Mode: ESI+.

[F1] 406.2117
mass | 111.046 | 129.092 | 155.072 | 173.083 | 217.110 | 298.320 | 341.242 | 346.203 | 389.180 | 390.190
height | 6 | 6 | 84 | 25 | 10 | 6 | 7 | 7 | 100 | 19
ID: [M+NH4]+ of C18H28O9; a weak lead is 1,4,7,14,17-pentaoxacyclotricosane-8,13,18,23-tetrone, O=C1CCCCC(=O)OCCOC(=O)CCCCC(=O)OCCOCCO1 or something close to it. Estimated probability 0.52. tR 6.0 min.
Chance of each structure for C18H28O9 [M+NH4]+: 1,4,7,14,17-pentaoxacyclotricosane-8,13,18,23-tetrone, O=C1CCCCC(=O)OCCOC(=O)CCCCC(=O)OCCOCCO1: 0.38; something else: 0.62
Fragment ions: m/z 111.046 C6H7O2+; m/z 129.092 C7H13O2+; m/z 155.072 C8H11O3+; m/z 173.083 C8H13O4+; m/z 217.110 C10H17O5+; m/z 389.180 C18H29O9+

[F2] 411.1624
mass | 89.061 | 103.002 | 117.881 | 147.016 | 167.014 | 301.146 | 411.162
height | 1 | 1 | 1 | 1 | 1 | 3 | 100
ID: Ion formula probably C18H28NaO9+. Another ion of the same compound would help confirm this. tR 6.1 min.

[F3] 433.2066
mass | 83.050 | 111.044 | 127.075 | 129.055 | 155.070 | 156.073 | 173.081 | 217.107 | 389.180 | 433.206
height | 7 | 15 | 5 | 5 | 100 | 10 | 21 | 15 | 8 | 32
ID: [M+H]+ of C20H32O10; best candidate, uncertain: 1,4,7,14,17,20-hexaoxacyclohexacosane-8,13,21,26-tetrone, O=C1CCCCC(=O)OCCOCCOC(=O)CCCCC(=O)OCCOCCO1. Class: Carboxylic acids and derivatives. Estimated probability 0.67. tR 6.0 min.
Chance of each structure for C20H32O10 [M+H]+: 1,4,7,14,17,20-hexaoxacyclohexacosane-8,13,21,26-tetrone, O=C1CCCCC(=O)OCCOCCOC(=O)CCCCC(=O)OCCOCCO1: 0.67; something else: 0.33
Fragment ions: m/z 83.050 C5H7O+; m/z 111.044 C6H7O2+; m/z 127.075 C7H11O2+; m/z 129.055 C6H9O3+; m/z 155.070 C8H11O3+; m/z 173.081 C8H13O4+; m/z 217.107 C10H17O5+; m/z 389.180 C18H29O9+; m/z 433.206 precursor

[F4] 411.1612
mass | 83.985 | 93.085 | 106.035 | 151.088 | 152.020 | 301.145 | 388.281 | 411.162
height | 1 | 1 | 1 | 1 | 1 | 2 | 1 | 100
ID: The ion is C18H28NaO9+. Another ion of the same compound would help confirm this. tR 5.9 min.

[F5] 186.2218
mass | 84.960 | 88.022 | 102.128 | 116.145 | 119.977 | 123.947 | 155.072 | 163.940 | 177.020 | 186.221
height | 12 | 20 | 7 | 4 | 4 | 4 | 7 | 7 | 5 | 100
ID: The ion is C12H28N+. Possibly formed in the source. tR 5.9 min.

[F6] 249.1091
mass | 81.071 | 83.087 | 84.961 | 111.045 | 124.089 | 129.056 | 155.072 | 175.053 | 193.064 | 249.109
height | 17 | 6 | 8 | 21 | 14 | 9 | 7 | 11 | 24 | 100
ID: Ion formula probably C12H18NaO4+. This scan alone may not settle the call. Estimated probability 0.74. tR 5.9 min.
Fragment ions: m/z 81.071 C6H9+; m/z 83.087 C6H11+; m/z 111.045 C6H7O2+; m/z 129.056 C6H9O3+; m/z 155.072 C8H11O3+; m/z 249.109 precursor

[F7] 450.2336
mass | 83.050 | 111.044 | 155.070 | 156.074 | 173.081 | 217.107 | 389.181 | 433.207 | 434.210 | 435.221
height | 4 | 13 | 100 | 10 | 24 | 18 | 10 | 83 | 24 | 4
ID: Likely 1,4,7,14,17,20-hexaoxacyclohexacosane-8,13,21,26-tetrone, O=C1CCCCC(=O)OCCOCCOC(=O)CCCCC(=O)OCCOCCO1 (C20H32O10, [M+NH4]+). Estimated probability 0.74. tR 6.0 min.
Chance of each structure for C20H32O10 [M+NH4]+: 1,4,7,14,17,20-hexaoxacyclohexacosane-8,13,21,26-tetrone, O=C1CCCCC(=O)OCCOCCOC(=O)CCCCC(=O)OCCOCCO1: 0.74; something else: 0.26
Fragment ions: m/z 83.050 C5H7O+; m/z 111.044 C6H7O2+; m/z 155.070 C8H11O3+; m/z 173.081 C8H13O4+; m/z 217.107 C10H17O5+; m/z 389.181 C18H29O9+; m/z 433.207 C20H33O10+

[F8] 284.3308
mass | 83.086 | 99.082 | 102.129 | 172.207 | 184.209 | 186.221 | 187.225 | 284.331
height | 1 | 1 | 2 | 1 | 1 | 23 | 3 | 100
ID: Ion formula probably C19H42N+. Estimated probability 0.77. tR 5.9 min.
Fragment ions: m/z 102.129 C6H16N+; m/z 184.209 C12H26N+; m/z 186.221 C12H28N+; m/z 284.331 precursor

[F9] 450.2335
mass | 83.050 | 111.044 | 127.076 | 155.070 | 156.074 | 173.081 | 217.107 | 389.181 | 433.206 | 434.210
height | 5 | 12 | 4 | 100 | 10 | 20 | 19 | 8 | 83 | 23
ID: Likely 1,4,7,14,17,20-hexaoxacyclohexacosane-8,13,21,26-tetrone, O=C1CCCCC(=O)OCCOCCOC(=O)CCCCC(=O)OCCOCCO1 (C20H32O10, [M+NH4]+). Class: Carboxylic acids and derivatives. Estimated probability 0.74. tR 6.1 min.
Chance of each structure for C20H32O10 [M+NH4]+: 1,4,7,14,17,20-hexaoxacyclohexacosane-8,13,21,26-tetrone, O=C1CCCCC(=O)OCCOCCOC(=O)CCCCC(=O)OCCOCCO1: 0.74; something else: 0.26
Fragment ions: m/z 83.050 C5H7O+; m/z 111.044 C6H7O2+; m/z 127.076 C7H11O2+; m/z 155.070 C8H11O3+; m/z 173.081 C8H13O4+; m/z 217.107 C10H17O5+; m/z 389.181 C18H29O9+; m/z 433.206 C20H33O10+

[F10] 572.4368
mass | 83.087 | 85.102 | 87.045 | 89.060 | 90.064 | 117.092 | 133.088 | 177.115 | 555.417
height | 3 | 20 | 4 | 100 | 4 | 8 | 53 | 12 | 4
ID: [M+NH4]+ of C28H58O10; a weak lead is CCCCCCCCCCOCCOCCOCCOCCOCCOCCOCCOCCOCCO or something close to it. Class: Organooxygen compounds. Estimated probability 0.52. tR 6.1 min.
Chance of each structure for C28H58O10 [M+NH4]+: CCCCCCCCCCOCCOCCOCCOCCOCCOCCOCCOCCOCCO: 0.52; CC(C)CCCCCCCOCCOCCOCCOCCOCCOCCOCCOCCOCCO: 0.04; something else: 0.44
Fragment ions: m/z 85.102 C6H13+; m/z 87.045 C4H7O2+; m/z 89.060 C4H9O2+; m/z 117.092 C6H13O2+; m/z 133.088 C6H13O3+; m/z 177.115 C8H17O4+; m/z 555.417 C28H59O10+

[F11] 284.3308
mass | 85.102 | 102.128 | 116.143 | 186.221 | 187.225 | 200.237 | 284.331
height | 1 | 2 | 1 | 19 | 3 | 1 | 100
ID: Ion formula probably C19H42N+. Estimated probability 0.77. tR 5.8 min.
Fragment ions: m/z 102.128 C6H16N+; m/z 186.221 C12H28N+; m/z 284.331 precursor

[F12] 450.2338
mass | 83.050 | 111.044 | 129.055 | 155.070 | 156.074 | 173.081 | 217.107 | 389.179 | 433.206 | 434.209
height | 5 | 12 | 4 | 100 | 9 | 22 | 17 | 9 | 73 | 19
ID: Likely 1,4,7,14,17,20-hexaoxacyclohexacosane-8,13,21,26-tetrone, O=C1CCCCC(=O)OCCOCCOC(=O)CCCCC(=O)OCCOCCO1 (C20H32O10, [M+NH4]+). Class: Carboxylic acids and derivatives. Estimated probability 0.74. tR 5.7 min.
Chance of each structure for C20H32O10 [M+NH4]+: 1,4,7,14,17,20-hexaoxacyclohexacosane-8,13,21,26-tetrone, O=C1CCCCC(=O)OCCOCCOC(=O)CCCCC(=O)OCCOCCO1: 0.74; something else: 0.26
Fragment ions: m/z 83.050 C5H7O+; m/z 111.044 C6H7O2+; m/z 129.055 C6H9O3+; m/z 155.070 C8H11O3+; m/z 173.081 C8H13O4+; m/z 217.107 C10H17O5+; m/z 389.179 C18H29O9+; m/z 433.206 C20H33O10+

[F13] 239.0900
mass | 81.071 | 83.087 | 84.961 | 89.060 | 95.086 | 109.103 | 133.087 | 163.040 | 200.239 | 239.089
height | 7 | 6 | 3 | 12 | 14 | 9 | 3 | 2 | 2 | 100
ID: [M+Na]+ of C10H16O5; best candidate, uncertain: Lactone G (AA-DEG), O=C1CCCCC(=O)OCCOCCO1. Another ion of the same compound would help confirm this. Estimated probability 0.58. tR 5.8 min.
Fragment ions: m/z 81.071 C6H9+; m/z 83.087 C6H11+; m/z 89.060 C4H9O2+; m/z 95.086 C7H11+; m/z 109.103 C8H13+; m/z 133.087 C6H13O3+; m/z 239.089 precursor

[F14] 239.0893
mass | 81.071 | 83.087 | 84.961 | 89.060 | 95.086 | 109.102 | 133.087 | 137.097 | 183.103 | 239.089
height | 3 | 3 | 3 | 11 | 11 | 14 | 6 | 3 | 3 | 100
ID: [M+Na]+ of C10H16O5; best candidate, uncertain: Lactone G (AA-DEG), O=C1CCCCC(=O)OCCOCCO1. Another ion of the same compound would help confirm this. Estimated probability 0.58. tR 5.9 min.
Fragment ions: m/z 81.071 C6H9+; m/z 83.087 C6H11+; m/z 89.060 C4H9O2+; m/z 95.086 C7H11+; m/z 109.102 C8H13+; m/z 133.087 C6H13O3+; m/z 137.097 C9H13O+; m/z 239.089 precursor

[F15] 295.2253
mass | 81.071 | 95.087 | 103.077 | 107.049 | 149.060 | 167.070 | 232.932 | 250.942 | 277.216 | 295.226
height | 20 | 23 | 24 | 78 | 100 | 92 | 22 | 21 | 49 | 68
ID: C18H31O3+; most likely C18H30O3 as [M+H]+. No structure assigned. Estimated probability 0.84. tR 5.8 min.
Fragment ions: m/z 81.071 C6H9+; m/z 95.087 C7H11+; m/z 103.077 C5H11O2+; m/z 107.049 C7H7O+; m/z 149.060 C9H9O2+; m/z 167.070 C9H11O3+; m/z 277.216 C18H29O2+; m/z 295.226 precursor

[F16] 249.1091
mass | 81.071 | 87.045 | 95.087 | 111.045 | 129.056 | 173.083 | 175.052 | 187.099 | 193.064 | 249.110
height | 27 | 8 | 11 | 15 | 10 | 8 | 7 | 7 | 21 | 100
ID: Ion formula probably C12H18NaO4+. This scan alone may not settle the call. Estimated probability 0.77. tR 5.8 min.
Fragment ions: m/z 81.071 C6H9+; m/z 87.045 C4H7O2+; m/z 95.087 C7H11+; m/z 111.045 C6H7O2+; m/z 129.056 C6H9O3+; m/z 173.083 C8H13O4+; m/z 187.099 C9H15O4+; m/z 249.110 precursor

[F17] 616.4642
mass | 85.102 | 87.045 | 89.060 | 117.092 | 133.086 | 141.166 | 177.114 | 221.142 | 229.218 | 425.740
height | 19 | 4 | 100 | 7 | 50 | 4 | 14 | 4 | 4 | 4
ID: [M+NH4]+ of C30H62O11; a weak lead is CCCCCCCCCCOCCOCCOCCOCCOCCOCCOCCOCCOCCOCCO or something close to it. Estimated probability 0.61. tR 6.1 min.
Chance of each structure for C30H62O11 [M+NH4]+: CCCCCCCCCCOCCOCCOCCOCCOCCOCCOCCOCCOCCOCCO: 0.61; something else: 0.39
Fragment ions: m/z 85.102 C6H13+; m/z 89.060 C4H9O2+; m/z 117.092 C6H13O2+; m/z 133.086 C6H13O3+; m/z 141.166 C10H21+; m/z 177.114 C8H17O4+; m/z 229.218 C14H29O2+

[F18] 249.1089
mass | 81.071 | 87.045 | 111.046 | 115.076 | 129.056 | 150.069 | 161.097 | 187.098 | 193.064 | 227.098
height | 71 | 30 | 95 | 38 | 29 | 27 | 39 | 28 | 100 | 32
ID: Ion formula probably C12H18NaO4+. This scan alone may not settle the call. Estimated probability 0.70. tR 6.1 min.
Fragment ions: m/z 81.071 C6H9+; m/z 87.045 C4H7O2+; m/z 111.046 C6H7O2+; m/z 115.076 C6H11O2+; m/z 129.056 C6H9O3+; m/z 161.097 C11H13O+; m/z 187.098 C9H15O4+

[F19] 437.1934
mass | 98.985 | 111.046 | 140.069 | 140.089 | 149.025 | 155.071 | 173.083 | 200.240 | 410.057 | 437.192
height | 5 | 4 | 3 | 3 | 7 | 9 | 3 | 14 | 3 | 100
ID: Ion formula probably C24H30NaO6+. This scan alone may not settle the call. Estimated probability 0.70. tR 5.9 min.
Chance of each structure for C24H30O6 [M+Na]+: CCc1ccc(C2OC3COC(c4ccc(CC)cc4)OC3C(C(O)CO)O2)cc1: 0.09; Dimethyldibenzylidene sorbitol, Cc1ccc(C2OC3COC(c4ccc(C)c(C)c4)OC3C(C(O)CO)O2)cc1C: 0.04; something else: 0.87
Fragment ions: m/z 111.046 C6H7O2+; m/z 149.025 C8H5O3+; m/z 155.071 C8H11O3+; m/z 173.083 C8H13O4+; m/z 437.192 precursor

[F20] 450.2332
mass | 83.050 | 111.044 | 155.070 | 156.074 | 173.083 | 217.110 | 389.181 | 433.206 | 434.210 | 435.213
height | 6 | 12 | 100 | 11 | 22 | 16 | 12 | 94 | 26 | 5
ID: Likely 1,4,7,14,17,20-hexaoxacyclohexacosane-8,13,21,26-tetrone, O=C1CCCCC(=O)OCCOCCOC(=O)CCCCC(=O)OCCOCCO1 (C20H32O10, [M+NH4]+). Estimated probability 0.74. tR 5.9 min.
Chance of each structure for C20H32O10 [M+NH4]+: 1,4,7,14,17,20-hexaoxacyclohexacosane-8,13,21,26-tetrone, O=C1CCCCC(=O)OCCOCCOC(=O)CCCCC(=O)OCCOCCO1: 0.74; something else: 0.26
Fragment ions: m/z 83.050 C5H7O+; m/z 111.044 C6H7O2+; m/z 155.070 C8H11O3+; m/z 173.083 C8H13O4+; m/z 389.181 C18H29O9+; m/z 433.206 C20H33O10+

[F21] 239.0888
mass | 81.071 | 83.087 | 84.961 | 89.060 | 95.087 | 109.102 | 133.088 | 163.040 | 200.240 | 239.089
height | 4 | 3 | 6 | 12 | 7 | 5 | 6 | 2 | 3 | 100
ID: [M+Na]+ of C10H16O5; best candidate, uncertain: Lactone G (AA-DEG), O=C1CCCCC(=O)OCCOCCO1. Another ion of the same compound would help confirm this. Estimated probability 0.58. tR 5.9 min.
Fragment ions: m/z 81.071 C6H9+; m/z 83.087 C6H11+; m/z 89.060 C4H9O2+; m/z 95.087 C7H11+; m/z 109.102 C8H13+; m/z 133.088 C6H13O3+; m/z 239.089 precursor

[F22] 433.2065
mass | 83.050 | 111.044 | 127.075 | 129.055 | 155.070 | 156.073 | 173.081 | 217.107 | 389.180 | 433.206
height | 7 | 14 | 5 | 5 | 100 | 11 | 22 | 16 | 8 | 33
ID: [M+H]+ of C20H32O10; best candidate, uncertain: 1,4,7,14,17,20-hexaoxacyclohexacosane-8,13,21,26-tetrone, O=C1CCCCC(=O)OCCOCCOC(=O)CCCCC(=O)OCCOCCO1. Estimated probability 0.67. tR 5.9 min.
Chance of each structure for C20H32O10 [M+H]+: 1,4,7,14,17,20-hexaoxacyclohexacosane-8,13,21,26-tetrone, O=C1CCCCC(=O)OCCOCCOC(=O)CCCCC(=O)OCCOCCO1: 0.67; something else: 0.33
Fragment ions: m/z 83.050 C5H7O+; m/z 111.044 C6H7O2+; m/z 127.075 C7H11O2+; m/z 129.055 C6H9O3+; m/z 155.070 C8H11O3+; m/z 173.081 C8H13O4+; m/z 217.107 C10H17O5+; m/z 389.180 C18H29O9+; m/z 433.206 precursor

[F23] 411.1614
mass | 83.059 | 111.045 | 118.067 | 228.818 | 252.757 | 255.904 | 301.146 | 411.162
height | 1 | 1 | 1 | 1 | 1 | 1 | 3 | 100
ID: Ion formula probably C18H28NaO9+. Another ion of the same compound would help confirm this. tR 5.8 min.

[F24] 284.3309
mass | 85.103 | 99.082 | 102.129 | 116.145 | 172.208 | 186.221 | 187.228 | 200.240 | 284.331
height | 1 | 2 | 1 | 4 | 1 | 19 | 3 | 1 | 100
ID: Ion formula probably C19H42N+. Estimated probability 0.77. tR 6.0 min.
Fragment ions: m/z 85.103 C6H13+; m/z 116.145 C7H18N+; m/z 172.208 C11H26N+; m/z 186.221 C12H28N+; m/z 284.331 precursor

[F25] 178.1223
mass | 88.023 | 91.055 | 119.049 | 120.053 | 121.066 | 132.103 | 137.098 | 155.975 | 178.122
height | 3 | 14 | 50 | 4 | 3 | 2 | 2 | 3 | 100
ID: The ion is C11H16NO+. This scan alone may not settle the call. Estimated probability 0.95. tR 5.9 min.
Fragment ions: m/z 91.055 C7H7+; m/z 119.049 C8H7O+; m/z 121.066 C8H9O+; m/z 178.122 precursor

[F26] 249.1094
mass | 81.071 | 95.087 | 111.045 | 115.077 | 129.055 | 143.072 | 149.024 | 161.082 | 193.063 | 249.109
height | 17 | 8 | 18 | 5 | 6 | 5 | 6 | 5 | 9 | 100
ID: Ion formula probably C12H18NaO4+. This scan alone may not settle the call. Estimated probability 0.78. tR 5.7 min.
Fragment ions: m/z 81.071 C6H9+; m/z 95.087 C7H11+; m/z 111.045 C6H7O2+; m/z 115.077 C6H11O2+; m/z 129.055 C6H9O3+; m/z 143.072 C7H11O3+; m/z 161.082 C7H13O4+; m/z 249.109 precursor

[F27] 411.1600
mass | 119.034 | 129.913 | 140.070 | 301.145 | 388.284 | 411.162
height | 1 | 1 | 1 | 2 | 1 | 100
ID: Ion formula probably C18H28NaO9+. Another ion of the same compound would help confirm this. tR 5.7 min.

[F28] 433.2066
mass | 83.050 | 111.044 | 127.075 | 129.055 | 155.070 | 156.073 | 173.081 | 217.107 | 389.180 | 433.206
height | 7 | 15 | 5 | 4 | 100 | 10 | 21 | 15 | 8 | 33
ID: [M+H]+ of C20H32O10; best candidate, uncertain: 1,4,7,14,17,20-hexaoxacyclohexacosane-8,13,21,26-tetrone, O=C1CCCCC(=O)OCCOCCOC(=O)CCCCC(=O)OCCOCCO1. Class: Carboxylic acids and derivatives. Estimated probability 0.67. tR 5.8 min.
Chance of each structure for C20H32O10 [M+H]+: 1,4,7,14,17,20-hexaoxacyclohexacosane-8,13,21,26-tetrone, O=C1CCCCC(=O)OCCOCCOC(=O)CCCCC(=O)OCCOCCO1: 0.67; something else: 0.33
Fragment ions: m/z 83.050 C5H7O+; m/z 111.044 C6H7O2+; m/z 127.075 C7H11O2+; m/z 129.055 C6H9O3+; m/z 155.070 C8H11O3+; m/z 173.081 C8H13O4+; m/z 217.107 C10H17O5+; m/z 389.180 C18H29O9+; m/z 433.206 precursor

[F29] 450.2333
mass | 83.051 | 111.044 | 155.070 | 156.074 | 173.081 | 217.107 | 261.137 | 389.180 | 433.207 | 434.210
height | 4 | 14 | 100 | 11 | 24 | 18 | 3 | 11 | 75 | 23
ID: Likely 1,4,7,14,17,20-hexaoxacyclohexacosane-8,13,21,26-tetrone, O=C1CCCCC(=O)OCCOCCOC(=O)CCCCC(=O)OCCOCCO1 (C20H32O10, [M+NH4]+). Class: Carboxylic acids and derivatives. Estimated probability 0.74. tR 5.8 min.
Chance of each structure for C20H32O10 [M+NH4]+: 1,4,7,14,17,20-hexaoxacyclohexacosane-8,13,21,26-tetrone, O=C1CCCCC(=O)OCCOCCOC(=O)CCCCC(=O)OCCOCCO1: 0.74; something else: 0.26
Fragment ions: m/z 83.051 C5H7O+; m/z 111.044 C6H7O2+; m/z 155.070 C8H11O3+; m/z 173.081 C8H13O4+; m/z 217.107 C10H17O5+; m/z 389.180 C18H29O9+; m/z 433.207 C20H33O10+

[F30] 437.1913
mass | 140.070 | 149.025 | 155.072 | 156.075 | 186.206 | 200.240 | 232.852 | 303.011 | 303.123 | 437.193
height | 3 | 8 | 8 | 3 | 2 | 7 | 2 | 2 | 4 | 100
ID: Ion formula probably C24H30NaO6+. This scan alone may not settle the call. Estimated probability 0.69. tR 5.7 min.
Chance of each structure for C24H30O6 [M+Na]+: CCc1ccc(C2OC3COC(c4ccc(CC)cc4)OC3C(C(O)CO)O2)cc1: 0.09; Dimethyldibenzylidene sorbitol, Cc1ccc(C2OC3COC(c4ccc(C)c(C)c4)OC3C(C(O)CO)O2)cc1C: 0.04; something else: 0.87
Fragment ions: m/z 149.025 C8H5O3+; m/z 155.072 C8H11O3+; m/z 437.193 precursor

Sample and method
Sample origin: Homo sapiens
Mass spectrometer: Q Exactive
Study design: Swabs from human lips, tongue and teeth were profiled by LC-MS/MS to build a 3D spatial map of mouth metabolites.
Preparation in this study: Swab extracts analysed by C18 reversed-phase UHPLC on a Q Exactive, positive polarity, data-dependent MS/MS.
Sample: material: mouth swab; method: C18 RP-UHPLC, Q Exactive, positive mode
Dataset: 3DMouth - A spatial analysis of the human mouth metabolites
Tags: Human, Swab, Mouth, Teeth
